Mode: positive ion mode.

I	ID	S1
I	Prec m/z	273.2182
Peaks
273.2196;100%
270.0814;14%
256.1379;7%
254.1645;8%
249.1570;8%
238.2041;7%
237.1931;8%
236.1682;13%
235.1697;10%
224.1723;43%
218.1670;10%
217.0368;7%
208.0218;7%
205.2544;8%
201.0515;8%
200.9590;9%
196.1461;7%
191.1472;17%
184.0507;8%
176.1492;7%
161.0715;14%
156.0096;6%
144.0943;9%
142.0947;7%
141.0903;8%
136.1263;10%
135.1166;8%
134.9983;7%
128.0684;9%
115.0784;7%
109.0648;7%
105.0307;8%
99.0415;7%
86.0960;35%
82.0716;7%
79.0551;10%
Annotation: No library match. No confident formula. Fragments with one fitting formula: 135.1166 C10H15+, 109.0648 C7H9O+, 86.0960 C5H12N+. Often a marker: 86.0960 (leucine or isoleucine immonium); isomers are possible. Eluted at 2.6 min.

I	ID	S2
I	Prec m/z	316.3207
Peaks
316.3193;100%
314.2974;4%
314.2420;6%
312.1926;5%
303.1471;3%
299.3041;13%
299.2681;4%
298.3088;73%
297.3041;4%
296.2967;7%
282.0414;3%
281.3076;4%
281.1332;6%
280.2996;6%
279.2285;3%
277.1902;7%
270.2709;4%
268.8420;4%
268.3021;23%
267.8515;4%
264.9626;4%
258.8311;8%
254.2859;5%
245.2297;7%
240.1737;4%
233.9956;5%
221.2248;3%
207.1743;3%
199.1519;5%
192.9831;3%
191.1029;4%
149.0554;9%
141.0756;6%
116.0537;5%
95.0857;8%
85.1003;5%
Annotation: Ion formula C19H42NO2+; adduct and structure open. Eluted at 6.1 min.

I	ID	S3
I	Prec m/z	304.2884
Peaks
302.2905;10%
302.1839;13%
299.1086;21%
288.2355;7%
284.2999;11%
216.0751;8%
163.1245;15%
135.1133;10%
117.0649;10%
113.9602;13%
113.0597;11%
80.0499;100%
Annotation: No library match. No confident formula. Fragments with one fitting formula: 80.0499 C5H6N+. Eluted at 7.0 min.

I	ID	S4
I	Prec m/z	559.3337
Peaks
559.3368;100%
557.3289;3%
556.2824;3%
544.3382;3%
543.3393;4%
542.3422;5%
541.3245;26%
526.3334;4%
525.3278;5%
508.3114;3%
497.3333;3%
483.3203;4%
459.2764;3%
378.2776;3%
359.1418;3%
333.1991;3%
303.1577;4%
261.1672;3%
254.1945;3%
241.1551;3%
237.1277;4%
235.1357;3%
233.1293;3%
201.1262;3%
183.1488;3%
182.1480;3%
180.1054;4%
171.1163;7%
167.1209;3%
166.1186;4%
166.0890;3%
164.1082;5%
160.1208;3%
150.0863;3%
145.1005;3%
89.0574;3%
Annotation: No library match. No confident formula. Mass differences fit H2O to 541.3245. Fragments with one fitting formula: 171.1163 C13H15+. Eluted at 3.1 min.

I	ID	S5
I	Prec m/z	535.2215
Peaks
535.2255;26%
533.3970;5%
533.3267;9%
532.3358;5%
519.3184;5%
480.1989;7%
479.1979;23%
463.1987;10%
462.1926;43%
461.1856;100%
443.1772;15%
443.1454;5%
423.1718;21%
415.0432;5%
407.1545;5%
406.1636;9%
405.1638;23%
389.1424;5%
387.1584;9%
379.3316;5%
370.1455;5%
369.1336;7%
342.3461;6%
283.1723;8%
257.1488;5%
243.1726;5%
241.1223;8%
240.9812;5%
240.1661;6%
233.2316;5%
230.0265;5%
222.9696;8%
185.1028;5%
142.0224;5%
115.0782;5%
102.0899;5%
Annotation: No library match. Formula candidates: C25H35N4O7S+, score 0.09. Eluted at 5.2 min.

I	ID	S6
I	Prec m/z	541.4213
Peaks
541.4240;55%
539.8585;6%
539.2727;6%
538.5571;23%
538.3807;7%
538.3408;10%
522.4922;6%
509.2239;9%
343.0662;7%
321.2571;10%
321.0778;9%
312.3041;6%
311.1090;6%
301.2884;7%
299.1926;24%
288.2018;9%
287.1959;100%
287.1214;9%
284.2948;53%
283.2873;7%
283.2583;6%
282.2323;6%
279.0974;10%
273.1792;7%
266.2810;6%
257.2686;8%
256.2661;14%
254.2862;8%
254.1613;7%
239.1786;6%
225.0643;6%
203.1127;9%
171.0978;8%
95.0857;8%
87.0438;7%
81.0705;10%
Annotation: Tentative composition C30H57N2O6+. Eluted at 10.3 min.
Peaks:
- 81.0705 = C6H9+
- 87.0438 = C4H7O2+
- 95.0857 = C7H11+
- 239.1786 = C18H23+
- 284.2948 = C18H38NO+
- 287.1959 = C14H27N2O4+
- 301.2884 = C22H37+
- 541.4240 = precursor

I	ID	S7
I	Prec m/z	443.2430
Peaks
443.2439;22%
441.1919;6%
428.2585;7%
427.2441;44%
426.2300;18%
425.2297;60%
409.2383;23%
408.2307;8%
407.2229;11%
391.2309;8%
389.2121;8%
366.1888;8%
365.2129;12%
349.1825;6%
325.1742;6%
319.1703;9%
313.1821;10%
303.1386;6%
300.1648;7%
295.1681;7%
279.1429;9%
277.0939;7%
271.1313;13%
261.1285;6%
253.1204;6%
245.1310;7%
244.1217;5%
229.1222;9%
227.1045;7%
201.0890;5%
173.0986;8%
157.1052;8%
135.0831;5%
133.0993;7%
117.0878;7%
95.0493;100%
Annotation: Tentative composition C26H35O6+. Eluted at 4.1 min.

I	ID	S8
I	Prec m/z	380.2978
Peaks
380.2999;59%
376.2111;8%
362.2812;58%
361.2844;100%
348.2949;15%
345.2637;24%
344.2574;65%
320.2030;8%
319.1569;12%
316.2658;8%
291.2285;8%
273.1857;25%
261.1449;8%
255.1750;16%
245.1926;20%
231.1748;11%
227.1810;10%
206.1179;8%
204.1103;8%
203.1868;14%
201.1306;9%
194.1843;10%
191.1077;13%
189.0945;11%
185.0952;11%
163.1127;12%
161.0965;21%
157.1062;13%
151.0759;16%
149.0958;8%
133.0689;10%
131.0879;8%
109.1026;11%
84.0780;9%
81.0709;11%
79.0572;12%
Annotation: Tentative composition C22H39N2O3+. The selected precursor is its M+1 isotope peak. Eluted at 4.5 min.

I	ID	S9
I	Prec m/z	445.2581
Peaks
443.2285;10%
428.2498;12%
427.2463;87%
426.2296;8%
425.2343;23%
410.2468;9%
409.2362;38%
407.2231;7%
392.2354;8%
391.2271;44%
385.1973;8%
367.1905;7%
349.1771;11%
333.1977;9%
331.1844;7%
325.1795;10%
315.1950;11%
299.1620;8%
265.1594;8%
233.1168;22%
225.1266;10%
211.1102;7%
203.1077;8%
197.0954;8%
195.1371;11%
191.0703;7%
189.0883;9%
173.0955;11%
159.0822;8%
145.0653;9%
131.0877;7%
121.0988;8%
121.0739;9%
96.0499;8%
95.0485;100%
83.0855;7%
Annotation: Ion C26H37O6+, likely [M+H]+ of C26H36O6; structure open. Eluted at 4.1 min.
Peaks:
- 83.0855 = C6H11+
- 95.0485 = C6H7O+
- 145.0653 = C10H9O+
- 173.0955 = C12H13O+
- 191.0703 = C11H11O3+
- 195.1371 = C12H19O2+
- 197.0954 = C14H13O+
- 225.1266 = C16H17O+
- 233.1168 = C14H17O3+
- 265.1594 = C19H21O+
- 315.1950 = C20H27O3+
- 325.1795 = C21H25O3+
- 367.1905 = C23H27O4+ (C3H10O2 lost)
- 391.2271 = C26H31O3+ (3 H2O lost)
- 409.2362 = C26H33O4+ (2 H2O lost)
- 427.2463 = C26H35O5+ (H2O lost)

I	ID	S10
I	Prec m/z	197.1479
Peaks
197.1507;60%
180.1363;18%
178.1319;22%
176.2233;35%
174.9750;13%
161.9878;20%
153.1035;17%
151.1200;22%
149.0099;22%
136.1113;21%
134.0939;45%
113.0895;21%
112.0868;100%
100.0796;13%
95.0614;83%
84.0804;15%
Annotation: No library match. No confident formula. Eluted at 1.5 min.

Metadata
Organism or sample type: Homo sapiens
Mass spectrometer: maXis
Preparation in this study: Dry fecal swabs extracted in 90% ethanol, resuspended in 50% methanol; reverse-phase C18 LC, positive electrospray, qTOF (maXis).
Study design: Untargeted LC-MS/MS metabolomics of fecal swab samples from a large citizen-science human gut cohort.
Clinical group: unhealthy (not otherwise specified)
Material: feces
Extract: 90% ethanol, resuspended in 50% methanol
Study: AmericanGut3K dataset
